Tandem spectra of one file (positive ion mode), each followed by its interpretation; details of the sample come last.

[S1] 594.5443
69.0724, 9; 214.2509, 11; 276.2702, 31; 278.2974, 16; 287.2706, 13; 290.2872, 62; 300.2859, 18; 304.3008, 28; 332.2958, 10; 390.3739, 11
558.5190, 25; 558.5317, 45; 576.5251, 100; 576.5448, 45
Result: Ion formula C37H72NO4+; adduct and structure open. This scan alone may not settle the call. RT 11.5 min.

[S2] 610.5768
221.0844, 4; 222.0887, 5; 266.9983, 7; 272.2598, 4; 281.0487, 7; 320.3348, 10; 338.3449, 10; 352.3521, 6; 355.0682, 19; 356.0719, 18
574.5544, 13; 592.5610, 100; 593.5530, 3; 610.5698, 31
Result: Ion formula C38H76NO4+; adduct and structure open. RT 11.9 min.

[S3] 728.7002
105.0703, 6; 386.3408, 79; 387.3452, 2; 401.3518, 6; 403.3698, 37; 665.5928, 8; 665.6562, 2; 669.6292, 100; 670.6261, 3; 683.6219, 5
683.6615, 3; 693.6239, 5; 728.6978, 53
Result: Precursor loses C3H9N to 669.6292. Low-mass fragments fit 105.0703 C8H9+. No confident formula. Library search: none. RT 12.4 min.

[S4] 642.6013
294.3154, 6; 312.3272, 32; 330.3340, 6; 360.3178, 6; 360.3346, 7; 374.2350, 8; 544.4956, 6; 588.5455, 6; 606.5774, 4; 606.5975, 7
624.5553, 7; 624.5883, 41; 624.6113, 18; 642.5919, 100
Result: Best ion formula, uncertain: C42H77N2O2+. The selected precursor is its M+1 isotope peak. RT 11.7 min.

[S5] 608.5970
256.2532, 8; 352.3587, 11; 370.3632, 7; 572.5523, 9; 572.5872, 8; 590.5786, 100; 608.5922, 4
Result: Ion formula C39H78NO3+; adduct and structure open. This scan alone may not settle the call. RT 12.3 min.

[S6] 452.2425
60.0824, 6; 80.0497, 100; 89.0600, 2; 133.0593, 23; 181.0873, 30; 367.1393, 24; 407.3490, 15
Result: Low-mass fragments fit 80.0497 C5H6N+, 60.0824 C3H10N+. No confident formula. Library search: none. RT 11.8 min.

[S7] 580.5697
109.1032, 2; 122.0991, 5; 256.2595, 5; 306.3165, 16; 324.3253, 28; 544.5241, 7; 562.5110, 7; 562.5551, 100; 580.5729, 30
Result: Tentatively the lipid Cer 37:1;O2 (C37H73NO3, [M+H]+). Confidence 0.56. RT 11.6 min.
Peak assignments: 306.3165 C21H40N+; 324.3253 C21H42NO+; 562.5551 C37H72NO2+ (loss of H2O); 580.5729 C37H74NO3+ (precursor)

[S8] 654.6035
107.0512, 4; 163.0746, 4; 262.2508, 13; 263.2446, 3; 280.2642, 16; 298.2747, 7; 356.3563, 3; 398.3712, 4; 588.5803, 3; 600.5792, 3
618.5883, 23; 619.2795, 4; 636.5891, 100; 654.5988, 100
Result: Tentatively the lipid Cer 40:1;O4 (C40H79NO5, [M+H]+). Confidence 0.64. RT 12.2 min.
Peak assignments: 163.0746 C10H11O2+; 280.2642 C18H34NO+; 298.2747 C18H36NO2+; 618.5883 C40H76NO3+ (loss of 2 H2O); 636.5891 C40H78NO4+ (loss of H2O); 654.5988 C40H80NO5+ (precursor)

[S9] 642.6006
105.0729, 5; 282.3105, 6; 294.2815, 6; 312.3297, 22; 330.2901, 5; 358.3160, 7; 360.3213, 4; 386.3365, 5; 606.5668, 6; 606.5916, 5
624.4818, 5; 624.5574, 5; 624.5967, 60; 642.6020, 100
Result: C42H77N2O2+; most likely C42H76N2O2 as [M+H]+. No structure assigned. The selected precursor is its M+1 isotope peak. Confidence 0.81. RT 11.7 min.

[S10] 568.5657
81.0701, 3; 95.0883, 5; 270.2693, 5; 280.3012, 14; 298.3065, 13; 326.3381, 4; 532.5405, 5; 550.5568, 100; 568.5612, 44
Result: Tentatively the lipid Cer 36:0;O2 (C36H73NO3, [M+H]+). Confidence 0.69. RT 11.8 min.
Peak assignments: 280.3012 C19H38N+; 550.5568 C36H72NO2+ (loss of H2O); 568.5612 C36H74NO3+ (precursor)

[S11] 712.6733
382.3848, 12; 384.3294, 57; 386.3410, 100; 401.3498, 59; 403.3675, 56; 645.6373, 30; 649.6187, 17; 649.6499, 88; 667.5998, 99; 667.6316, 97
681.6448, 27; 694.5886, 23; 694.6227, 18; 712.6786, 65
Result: Formula candidates: C46H86N3O2+ 0.37. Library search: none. RT 11.8 min.

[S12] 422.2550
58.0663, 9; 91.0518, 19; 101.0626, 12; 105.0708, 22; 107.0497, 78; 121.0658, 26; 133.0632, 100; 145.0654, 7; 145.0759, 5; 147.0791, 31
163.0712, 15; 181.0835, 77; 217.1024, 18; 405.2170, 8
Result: Ion formula C23H36NO6+; adduct and structure open. This ion alone may not settle the call. RT 12.8 min.

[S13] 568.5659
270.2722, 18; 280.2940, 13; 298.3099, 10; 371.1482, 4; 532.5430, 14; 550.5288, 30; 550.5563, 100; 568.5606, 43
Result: Tentatively the lipid Cer 36:0;O2 (C36H73NO3, [M+H]+). Confidence 0.59. RT 11.9 min.
Peak assignments: 298.3099 C19H40NO+; 532.5430 C36H70NO+ (loss of 2 H2O); 550.5563 C36H72NO2+ (loss of H2O)

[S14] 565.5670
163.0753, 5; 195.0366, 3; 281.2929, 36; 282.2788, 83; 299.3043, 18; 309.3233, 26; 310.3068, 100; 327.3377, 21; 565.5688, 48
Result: Ion formula C36H73N2O2+; adduct and structure open. This scan alone may not settle the call. RT 12.1 min.

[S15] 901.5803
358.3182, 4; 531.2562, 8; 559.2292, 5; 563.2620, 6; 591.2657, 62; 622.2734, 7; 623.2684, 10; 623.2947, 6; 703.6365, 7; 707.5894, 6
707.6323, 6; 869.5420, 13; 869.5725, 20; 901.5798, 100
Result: C56H77N4O6+; most likely C56H76N4O6 as [M+H]+. No structure assigned. Likely class: Tetrapyrroles and derivatives. This scan alone may not settle the call. Confidence 0.82. RT 12.0 min.
Peak assignments: 531.2562 C36H35O4+; 559.2292 C35H31N2O5+; 563.2620 C34H35N4O4+; 591.2657 C35H35N4O5+; 901.5798 C56H77N4O6+ (precursor)

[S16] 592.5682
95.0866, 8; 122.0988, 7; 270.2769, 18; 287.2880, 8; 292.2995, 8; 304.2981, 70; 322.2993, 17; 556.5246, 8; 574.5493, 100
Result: Ion formula C38H74NO3+; adduct and structure open. This scan alone may not settle the call. RT 11.8 min.

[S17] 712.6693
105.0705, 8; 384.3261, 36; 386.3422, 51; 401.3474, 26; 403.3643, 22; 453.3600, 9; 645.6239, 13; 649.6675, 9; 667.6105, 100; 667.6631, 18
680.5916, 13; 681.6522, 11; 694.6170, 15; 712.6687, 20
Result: Precursor loses C2H7N to 667.6105. Low-mass fragments fit 105.0705 C8H9+. No confident formula. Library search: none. RT 11.8 min.

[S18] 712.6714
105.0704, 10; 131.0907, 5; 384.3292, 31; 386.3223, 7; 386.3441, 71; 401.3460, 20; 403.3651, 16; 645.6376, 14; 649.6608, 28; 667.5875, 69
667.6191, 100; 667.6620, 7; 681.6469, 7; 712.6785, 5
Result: Precursor loses C2H7N to 667.6191. Low-mass fragments fit 105.0704 C8H9+. No confident formula. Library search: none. RT 11.8 min.

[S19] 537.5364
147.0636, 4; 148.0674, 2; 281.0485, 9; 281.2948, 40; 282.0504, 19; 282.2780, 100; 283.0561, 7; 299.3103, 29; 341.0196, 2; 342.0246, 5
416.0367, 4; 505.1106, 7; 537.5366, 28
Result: Likely N-[2-(hexadecanoylamino)ethyl]hexadecanamide, CCCCCCCCCCCCCCCC(=O)NCCNC(=O)CCCCCCCCCCCCCCC or a close isomer (C34H68N2O2, [M+H]+). Likely class: Fatty Acyls. Confidence 0.70. RT 11.5 min.
Peak assignments: 281.2948 C18H37N2+; 282.2780 C18H36NO+; 537.5366 C34H69N2O2+ (precursor)
Ranked candidates for C34H68N2O2 [M+H]+: N-[2-(hexadecanoylamino)ethyl]hexadecanamide, CCCCCCCCCCCCCCCC(=O)NCCNC(=O)CCCCCCCCCCCCCCC 0.70; 2-hexyl-N-[2-(2-hexyldecanoylamino)ethyl]decanamide, CCCCCCCCC(CCCCCC)C(=O)NCCNC(=O)C(CCCCCC)CCCCCCCC 0.04; none of these 0.26

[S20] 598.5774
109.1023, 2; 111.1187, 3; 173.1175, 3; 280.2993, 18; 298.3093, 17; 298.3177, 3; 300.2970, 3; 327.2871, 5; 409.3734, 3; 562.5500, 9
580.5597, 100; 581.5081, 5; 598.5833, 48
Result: Best ion formula, uncertain: C37H76NO4+. This scan alone may not settle the call. RT 11.5 min.

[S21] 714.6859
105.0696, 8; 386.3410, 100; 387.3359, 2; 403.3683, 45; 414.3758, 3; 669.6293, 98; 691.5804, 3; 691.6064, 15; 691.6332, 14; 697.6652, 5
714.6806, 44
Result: Precursor loses C2H7N to 669.6293. Formula candidates: C46H88N3O2+ 0.11. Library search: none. RT 12.4 min.

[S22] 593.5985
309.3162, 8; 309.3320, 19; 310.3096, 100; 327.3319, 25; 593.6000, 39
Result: Likely CCCCCCCCCCCCCCCCCC(=O)NCCNC(=O)CCCCCCCCCCCCCCCCC or a close isomer (C38H76N2O2, [M+H]+). Likely class: Fatty Acyls. Confidence 0.75. RT 12.8 min.
Peak assignments: 309.3162 C21H41O+; 310.3096 C20H40NO+; 593.6000 C38H77N2O2+ (precursor)
Ranked candidates for C38H76N2O2 [M+H]+: CCCCCCCCCCCCCCCCCC(=O)NCCNC(=O)CCCCCCCCCCCCCCCCC 0.75; none of these 0.25

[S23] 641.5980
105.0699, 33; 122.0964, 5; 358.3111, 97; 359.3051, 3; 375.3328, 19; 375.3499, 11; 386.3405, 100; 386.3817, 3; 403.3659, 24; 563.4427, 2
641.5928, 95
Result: Formula candidates: C42H77N2O2+ 0.71. Assuming C42H77N2O2+: assigned ions: 403.3659 C26H47N2O+, 386.3405 C26H44NO+, 358.3111 C24H40NO+, 122.0964 C8H12N+, 105.0699 C8H9+. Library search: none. RT 11.8 min.

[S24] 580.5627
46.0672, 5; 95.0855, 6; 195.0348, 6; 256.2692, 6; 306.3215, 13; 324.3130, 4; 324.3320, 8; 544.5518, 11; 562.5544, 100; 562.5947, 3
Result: Tentatively the lipid Cer 37:1;O2 (C37H73NO3, [M+H]+). Confidence 0.57. RT 11.7 min.
Peak assignments: 95.0855 C7H11+; 544.5518 C37H70NO+ (loss of 2 H2O); 562.5544 C37H72NO2+ (loss of H2O)

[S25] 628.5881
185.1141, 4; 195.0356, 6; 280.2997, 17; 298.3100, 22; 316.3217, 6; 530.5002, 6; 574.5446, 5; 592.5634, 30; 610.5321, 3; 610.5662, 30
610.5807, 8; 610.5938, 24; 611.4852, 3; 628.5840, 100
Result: Best ion formula, uncertain: C38H78NO5+. Confidence 0.81. RT 11.7 min.
Peak assignments: 280.2997 C19H38N+; 298.3100 C19H40NO+; 316.3217 C19H42NO2+; 574.5446 C34H72NO5+ (loss of C4H6); 592.5634 C38H74NO3+ (loss of 2 H2O); 610.5807 C38H76NO4+ (loss of H2O); 628.5840 C38H78NO5+ (precursor)

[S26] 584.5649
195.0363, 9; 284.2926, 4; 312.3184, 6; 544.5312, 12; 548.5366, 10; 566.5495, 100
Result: Tentatively the lipid Cer 36:0;O3 (C36H73NO4, [M+H]+). This scan alone may not settle the call. Confidence 0.69. RT 11.8 min.
Peak assignments: 544.5312 C33H70NO4+ (loss of C3H4); 548.5366 C36H70NO2+ (loss of 2 H2O); 566.5495 C36H72NO3+ (loss of H2O)

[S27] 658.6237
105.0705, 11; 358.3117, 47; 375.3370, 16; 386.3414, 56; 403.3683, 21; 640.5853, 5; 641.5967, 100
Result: Best ion formula, uncertain: C42H80N3O2+. Confidence 0.65. RT 11.8 min.
Peak assignments: 105.0705 C8H9+; 358.3117 C24H40NO+; 375.3370 C24H43N2O+; 386.3414 C26H44NO+; 403.3683 C26H47N2O+; 641.5967 C42H77N2O2+ (loss of NH3)
Ranked candidates for C42H76N2O2 [M+NH4]+: CCCCCCCCCCCCCCCCCC(=O)NCc1cccc(CNC(=O)CCCCCCCCCCCCCCC)c1 (in silico) 0.20; none of these 0.80

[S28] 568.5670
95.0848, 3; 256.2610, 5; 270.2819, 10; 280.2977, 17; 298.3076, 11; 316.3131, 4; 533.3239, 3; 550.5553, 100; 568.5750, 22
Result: Tentatively the lipid Cer 36:0;O2 (C36H73NO3, [M+H]+). Confidence 0.69. RT 11.8 min.
Peak assignments: 270.2819 C17H36NO+; 550.5553 C36H72NO2+ (loss of H2O)

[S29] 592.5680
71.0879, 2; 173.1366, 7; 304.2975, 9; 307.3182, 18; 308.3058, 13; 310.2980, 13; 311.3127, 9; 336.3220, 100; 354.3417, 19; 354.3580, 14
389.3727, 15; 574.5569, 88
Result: Best ion formula, uncertain: C38H74NO3+. This scan alone may not settle the call. RT 12.0 min.

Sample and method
Source given for the study: unidentified soil organisms
Acquired on: TripleTOF 5600
Sample: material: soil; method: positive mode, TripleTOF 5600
Data set: Nitrogen deposition soil samples
Tags: untargeted soil metabolomics
